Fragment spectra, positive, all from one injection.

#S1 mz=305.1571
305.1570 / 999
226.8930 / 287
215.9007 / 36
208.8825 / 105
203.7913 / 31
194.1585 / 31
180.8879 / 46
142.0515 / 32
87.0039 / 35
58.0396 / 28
Best ion formula, uncertain: C12H26NaO7+. This ion alone may not settle the call. tR 2.2 min.

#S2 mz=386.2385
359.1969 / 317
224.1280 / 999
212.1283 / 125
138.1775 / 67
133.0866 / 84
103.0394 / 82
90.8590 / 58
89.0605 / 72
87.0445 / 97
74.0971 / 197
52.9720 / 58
Best ion formula, uncertain: C16H36NO9+. This spectrum alone may not be enough to confirm it. Some main peaks are unassigned, so the spectrum may be mixed. tR 2.6 min.

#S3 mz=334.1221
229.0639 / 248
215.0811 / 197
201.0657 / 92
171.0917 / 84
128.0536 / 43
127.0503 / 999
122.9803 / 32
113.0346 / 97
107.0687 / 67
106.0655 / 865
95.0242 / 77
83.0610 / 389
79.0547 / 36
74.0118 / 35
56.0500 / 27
Low-mass fragments fit 171.0917 C11H11N2+, 127.0503 C5H7N2O2+, 113.0346 C4H5N2O2+, 106.0655 C7H8N+, 95.0242 C4H3N2O+. tR 2.4 min.

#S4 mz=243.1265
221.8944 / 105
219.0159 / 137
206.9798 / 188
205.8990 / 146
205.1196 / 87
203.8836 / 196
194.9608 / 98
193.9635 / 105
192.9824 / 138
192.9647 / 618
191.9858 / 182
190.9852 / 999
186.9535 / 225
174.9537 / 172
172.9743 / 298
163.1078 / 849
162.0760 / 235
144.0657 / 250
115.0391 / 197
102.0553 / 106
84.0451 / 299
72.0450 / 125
Unknown. tR 1.9 min.

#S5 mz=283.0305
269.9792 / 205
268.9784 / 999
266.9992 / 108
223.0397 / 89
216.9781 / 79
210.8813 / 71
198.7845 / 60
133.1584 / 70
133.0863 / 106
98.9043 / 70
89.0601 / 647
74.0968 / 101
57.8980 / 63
Low-mass fragments fit 74.0968 C4H12N+. tR 2.6 min.

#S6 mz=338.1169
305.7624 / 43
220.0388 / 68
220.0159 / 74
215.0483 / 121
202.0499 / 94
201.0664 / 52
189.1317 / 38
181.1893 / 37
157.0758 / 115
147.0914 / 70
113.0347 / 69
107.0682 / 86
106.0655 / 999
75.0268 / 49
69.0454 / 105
Best ion formula, uncertain: C15H20N3O4S+. tR 2.2 min.
Peak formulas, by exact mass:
- 69.0454: C3H5N2+
- 75.0268: C3H7S+
- 106.0655: C7H8N+
- 113.0347: C4H5N2O2+
- 147.0914: C9H11N2+ (loss of C6H9NO4S)
- 157.0758: C10H9N2+ (loss of C5H11NO4S)
- 201.0664: C11H9N2O2+ (loss of C4H11NO2S)
- 202.0499: C11H8NO3+ (loss of C4H12N2OS)
- 215.0483: C8H11N2O3S+ (loss of C7H9NO)
- 220.0388: C6H10N3O4S+ (loss of C9H10)

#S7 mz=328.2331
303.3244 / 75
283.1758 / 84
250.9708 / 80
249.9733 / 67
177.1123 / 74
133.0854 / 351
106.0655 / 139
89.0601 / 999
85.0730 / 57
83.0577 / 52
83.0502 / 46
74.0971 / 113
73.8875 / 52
Ion C14H34NO7+, likely [M+NH4]+ of C14H30O7; structure open. tR 2.3 min.
Peak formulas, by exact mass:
- 83.0502: C5H7O+
- 89.0601: C4H9O2+
- 133.0854: C6H13O3+ (loss of C8H21NO4)
- 177.1123: C8H17O4+ (loss of C6H17NO3)
- 283.1758: C12H27O7+ (loss of C2H7N)
Structure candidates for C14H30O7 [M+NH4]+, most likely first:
- CCOCCOCCOCCOCCOCCOCCO: 0.48
- CCC(O)COCCOCCOCCOCCOCCO: 0.03
- not listed: 0.49

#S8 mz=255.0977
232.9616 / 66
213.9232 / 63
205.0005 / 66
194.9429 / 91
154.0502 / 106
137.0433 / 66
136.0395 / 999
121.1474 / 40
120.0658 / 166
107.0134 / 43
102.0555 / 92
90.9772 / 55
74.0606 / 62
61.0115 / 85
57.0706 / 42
Best ion formula, uncertain: C11H15N2O5+. tR 1.3 min.
Peak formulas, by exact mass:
- 57.0706: C4H9+ (loss of C7H6N2O5)
- 74.0606: C3H8NO+ (loss of C8H7NO4)
- 102.0555: C4H8NO2+ (loss of C7H7NO3)
- 120.0658: C4H10NO3+ (loss of C7H5NO2)
- 136.0395: C7H6NO2+ (loss of C4H9NO3)
- 154.0502: C7H8NO3+ (loss of C4H7NO2)

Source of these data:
MS platform: Q Exactive HF
Preparation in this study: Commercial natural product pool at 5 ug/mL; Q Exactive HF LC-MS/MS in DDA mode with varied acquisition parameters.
Method: DDA, isolation window setting 3
Dose: 5 ug/mL
Material: commercial natural products pool
Study: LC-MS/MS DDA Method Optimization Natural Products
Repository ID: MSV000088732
